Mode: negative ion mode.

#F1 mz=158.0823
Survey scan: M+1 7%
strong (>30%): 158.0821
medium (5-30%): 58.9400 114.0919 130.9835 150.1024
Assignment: Tentative composition C7H12NO3-. It comes off at 633 s. CE 25.

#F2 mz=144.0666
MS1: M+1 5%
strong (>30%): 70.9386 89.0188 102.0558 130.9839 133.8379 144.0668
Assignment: Ion C6H10NO3-, likely [M-H]- of C6H11NO3; structure open. It comes off at 640 s. CE 25.

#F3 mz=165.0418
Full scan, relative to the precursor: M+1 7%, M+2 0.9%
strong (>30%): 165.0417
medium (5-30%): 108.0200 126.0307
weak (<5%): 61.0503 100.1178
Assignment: [M-H]- of C6H6N4O2; best candidate, uncertain: 1-Methylxanthine, Cn1c(=O)[nH]c2nc[nH]c2c1=O. (p = 0.60). It comes off at 643 s. CE 25.
Candidates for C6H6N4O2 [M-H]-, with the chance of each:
- 1-Methylxanthine, Cn1c(=O)[nH]c2nc[nH]c2c1=O, p=0.60
- 6-methyl-1,4-dihydropyrazolo[4,5-d]pyrimidine-5,7-dione, Cn1c(=O)[nH]c2cn[nH]c2c1=O, p=0.06
- 1-methyl-7,9-dihydropurine-6,8-dione, Cn1cnc2[nH]c(=O)[nH]c2c1=O, p=0.03
- none of these, p=0.31
Fragment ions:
- m/z 165.0417 precursor
- m/z 126.0307 C4H4N3O2- (C2HN lost)
- m/z 108.0200 C4H2N3O- (C2H3NO lost)

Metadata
Source: Homo sapiens
MS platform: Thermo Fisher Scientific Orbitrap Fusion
Preparation in this study: Milk and stool extracted with ice-cold methanol (stool in methanol:water 1:1, bead-beaten), diluted 1:10; reversed-phase Luna C18 LC, Orbitrap Fusion, positive and negative mode, 120,000 resolution.
Sample metadata: material: infant stool; clinical group: maternal vitamin D sufficient (25-D >45 ng/mL); extract: methanol; sample source: Infant Stool MS Ionization; vitamin d status: High
Project: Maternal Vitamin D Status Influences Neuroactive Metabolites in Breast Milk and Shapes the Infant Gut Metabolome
